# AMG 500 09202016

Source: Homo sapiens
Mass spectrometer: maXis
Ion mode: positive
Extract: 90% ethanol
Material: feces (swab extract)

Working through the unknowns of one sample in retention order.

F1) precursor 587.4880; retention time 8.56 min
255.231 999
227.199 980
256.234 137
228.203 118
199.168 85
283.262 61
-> Tentative composition C34H67O7+. Estimated probability 0.90.
Fragment ions: 199.168 C12H23O2+; 227.199 C14H27O2+; 255.231 C16H31O2+; 283.262 C18H35O2+

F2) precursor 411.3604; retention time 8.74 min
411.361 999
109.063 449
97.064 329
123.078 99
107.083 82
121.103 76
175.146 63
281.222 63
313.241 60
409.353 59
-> Tentative composition C29H47O+. This scan alone may not settle the call.

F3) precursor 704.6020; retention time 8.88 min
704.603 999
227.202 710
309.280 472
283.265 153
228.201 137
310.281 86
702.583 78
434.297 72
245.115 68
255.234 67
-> No confident match or formula.

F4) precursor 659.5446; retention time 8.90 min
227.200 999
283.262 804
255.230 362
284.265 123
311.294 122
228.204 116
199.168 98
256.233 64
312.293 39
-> Tentative composition C38H75O8+. This ion alone may not settle the call. Estimated probability 0.82.
Fragment ions: 199.168 C12H23O2+; 227.200 C14H27O2+; 255.230 C16H31O2+; 283.262 C18H35O2+

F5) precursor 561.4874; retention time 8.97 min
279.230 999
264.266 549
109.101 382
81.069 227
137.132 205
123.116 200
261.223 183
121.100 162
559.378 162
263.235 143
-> Tentative composition C36H65O4+. This scan alone may not settle the call. Estimated probability 0.81.
Fragment ions: 81.069 C6H9+; 109.101 C8H13+; 121.100 C9H13+; 123.116 C9H15+; 137.132 C10H17+; 263.235 C18H31O+; 279.230 C18H31O2+

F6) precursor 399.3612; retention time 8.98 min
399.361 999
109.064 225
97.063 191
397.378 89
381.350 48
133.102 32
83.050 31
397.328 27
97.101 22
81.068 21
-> Likely formula C28H46O ([M+H]+, ion C28H47O+). Likely class: Steroids and steroid derivatives. Estimated probability 0.85.
Fragment ions: 81.068 C6H9+; 97.063 C6H9O+; 97.101 C7H13+; 109.064 C7H9O+; 399.361 C28H47O+ (precursor)
Structure candidates for C28H46O [M+H]+, most likely first: CCC(C)CCCC(C)C1CCC2C3CCC4=CC(=O)CCC4(C)C3CCC12C, p=0.21; campest-4-en-3-one, CC(C)C(C)CCC(C)C1CCC2C3CCC4=CC(=O)CCC4(C)C3CCC12C, p=0.16; CCC(CCCC(C)C)C1CCC2C3CCC4=CC(=O)CCC4(C)C3CCC12C, p=0.03; not listed, p=0.60

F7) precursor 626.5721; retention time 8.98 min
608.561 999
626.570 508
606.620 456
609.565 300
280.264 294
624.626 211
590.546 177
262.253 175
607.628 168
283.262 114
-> Tentative composition C38H76NO5+. This scan alone may not settle the call.

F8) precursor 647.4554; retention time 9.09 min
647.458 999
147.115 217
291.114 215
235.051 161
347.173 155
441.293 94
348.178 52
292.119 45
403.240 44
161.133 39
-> Ion formula C42H64O3P+; adduct and structure open. This scan alone may not settle the call.

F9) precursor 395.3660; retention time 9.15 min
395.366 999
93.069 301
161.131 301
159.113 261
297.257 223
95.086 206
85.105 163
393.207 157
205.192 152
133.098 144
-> Ion formula C29H47+; adduct and structure open.

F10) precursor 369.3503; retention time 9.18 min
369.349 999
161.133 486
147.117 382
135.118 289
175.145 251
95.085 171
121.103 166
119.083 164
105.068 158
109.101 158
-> Ion formula C27H45+; adduct and structure open.

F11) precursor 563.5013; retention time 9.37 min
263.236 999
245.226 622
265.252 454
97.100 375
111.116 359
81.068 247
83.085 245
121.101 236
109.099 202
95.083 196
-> Tentative composition C36H67O4+. This scan alone may not settle the call.

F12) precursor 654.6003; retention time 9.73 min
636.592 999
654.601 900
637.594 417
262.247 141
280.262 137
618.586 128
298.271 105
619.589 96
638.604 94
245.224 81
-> Ion formula C40H80NO5+; adduct and structure open. This scan alone may not settle the call.

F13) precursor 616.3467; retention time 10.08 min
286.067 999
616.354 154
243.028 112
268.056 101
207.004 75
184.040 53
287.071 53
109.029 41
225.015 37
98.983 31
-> Tentative composition C27H55NO12P+. Likely class: Glycerophospholipids. Estimated probability 0.81.
Fragment ions: 207.004 C6H8O6P+; 243.028 C13H7O5+; 268.056 C8H15NO7P+; 286.067 C8H17NO8P+

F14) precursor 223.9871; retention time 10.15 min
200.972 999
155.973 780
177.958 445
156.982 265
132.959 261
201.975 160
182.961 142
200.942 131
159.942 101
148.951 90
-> Reads as inorganic or metal-containing ion. Estimated probability 0.80.

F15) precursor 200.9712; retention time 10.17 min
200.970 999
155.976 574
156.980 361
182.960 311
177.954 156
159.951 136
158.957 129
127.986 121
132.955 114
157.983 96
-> Tentative composition C9H3ClNaO2+. This scan alone may not settle the call.

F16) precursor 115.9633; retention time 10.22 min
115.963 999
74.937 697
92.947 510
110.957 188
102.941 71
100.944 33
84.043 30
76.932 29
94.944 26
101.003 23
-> Reads as inorganic or metal-containing ion. Estimated probability 0.80.

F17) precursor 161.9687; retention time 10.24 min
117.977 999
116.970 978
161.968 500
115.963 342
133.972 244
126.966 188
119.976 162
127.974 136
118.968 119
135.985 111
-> Reads as inorganic or metal-containing ion. Estimated probability 0.80.

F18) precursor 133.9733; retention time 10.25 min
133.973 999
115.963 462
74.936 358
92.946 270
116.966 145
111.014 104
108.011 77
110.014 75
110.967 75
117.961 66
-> Reads as inorganic or metal-containing ion. Estimated probability 0.80.

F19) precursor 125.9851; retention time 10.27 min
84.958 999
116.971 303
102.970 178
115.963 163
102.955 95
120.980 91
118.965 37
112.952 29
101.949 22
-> Reads as inorganic or metal-containing ion. Estimated probability 0.80.

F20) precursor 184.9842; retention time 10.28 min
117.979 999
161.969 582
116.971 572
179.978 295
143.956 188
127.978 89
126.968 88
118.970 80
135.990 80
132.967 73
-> Reads as inorganic or metal-containing ion. Estimated probability 0.80.

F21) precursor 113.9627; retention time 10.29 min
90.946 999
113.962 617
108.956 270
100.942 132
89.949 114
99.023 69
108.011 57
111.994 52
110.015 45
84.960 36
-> Reads as inorganic or metal-containing ion. Estimated probability 0.80.

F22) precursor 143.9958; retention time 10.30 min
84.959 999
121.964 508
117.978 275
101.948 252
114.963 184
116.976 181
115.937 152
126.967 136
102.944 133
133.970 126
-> Reads as inorganic or metal-containing ion. Estimated probability 0.65.

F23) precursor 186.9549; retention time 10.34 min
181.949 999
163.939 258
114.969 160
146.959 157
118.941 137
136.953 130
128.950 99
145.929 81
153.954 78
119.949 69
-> Reads as inorganic or metal-containing ion. Estimated probability 0.80.

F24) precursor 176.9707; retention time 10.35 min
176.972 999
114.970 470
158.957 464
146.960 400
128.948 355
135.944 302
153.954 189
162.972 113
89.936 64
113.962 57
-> Reads as inorganic or metal-containing ion. Estimated probability 0.80.

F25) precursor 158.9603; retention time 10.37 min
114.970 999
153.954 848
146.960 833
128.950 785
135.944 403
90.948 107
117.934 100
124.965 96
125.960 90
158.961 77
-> Reads as inorganic or metal-containing ion. Estimated probability 0.80.

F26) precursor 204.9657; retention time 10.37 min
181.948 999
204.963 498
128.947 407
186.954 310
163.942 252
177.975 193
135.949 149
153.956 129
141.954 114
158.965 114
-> Reads as inorganic or metal-containing ion. Estimated probability 0.80.

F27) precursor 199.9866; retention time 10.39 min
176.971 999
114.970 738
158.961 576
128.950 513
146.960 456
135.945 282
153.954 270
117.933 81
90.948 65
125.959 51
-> Reads as inorganic or metal-containing ion. Estimated probability 0.80.

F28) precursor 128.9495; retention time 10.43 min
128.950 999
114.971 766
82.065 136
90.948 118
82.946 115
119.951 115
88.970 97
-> Reads as inorganic or metal-containing ion. Estimated probability 0.80.

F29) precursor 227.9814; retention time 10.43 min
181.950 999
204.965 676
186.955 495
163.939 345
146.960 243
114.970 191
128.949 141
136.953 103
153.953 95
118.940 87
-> Reads as inorganic or metal-containing ion. Estimated probability 0.80.

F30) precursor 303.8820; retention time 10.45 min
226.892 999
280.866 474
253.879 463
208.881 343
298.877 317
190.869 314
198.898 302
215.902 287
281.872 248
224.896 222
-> Reads as inorganic or metal-containing ion. Estimated probability 0.80.

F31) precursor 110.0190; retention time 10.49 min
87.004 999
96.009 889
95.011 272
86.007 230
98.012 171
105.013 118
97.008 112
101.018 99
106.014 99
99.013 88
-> Likely magnesium adduct ion: MgC2H7O2Na+. This scan alone may not settle the call. Estimated probability 0.80.

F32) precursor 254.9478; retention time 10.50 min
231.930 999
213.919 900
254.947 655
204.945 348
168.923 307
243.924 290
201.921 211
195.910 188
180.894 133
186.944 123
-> Reads as inorganic or metal-containing ion. Estimated probability 0.65.

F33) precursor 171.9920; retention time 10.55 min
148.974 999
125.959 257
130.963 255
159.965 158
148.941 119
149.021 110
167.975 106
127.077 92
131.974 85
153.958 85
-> Reads as inorganic or metal-containing ion. Estimated probability 0.65.

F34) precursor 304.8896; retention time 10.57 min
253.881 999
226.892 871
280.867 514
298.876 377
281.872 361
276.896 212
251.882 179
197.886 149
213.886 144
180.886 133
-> Reads as inorganic or metal-containing ion. Estimated probability 0.80.
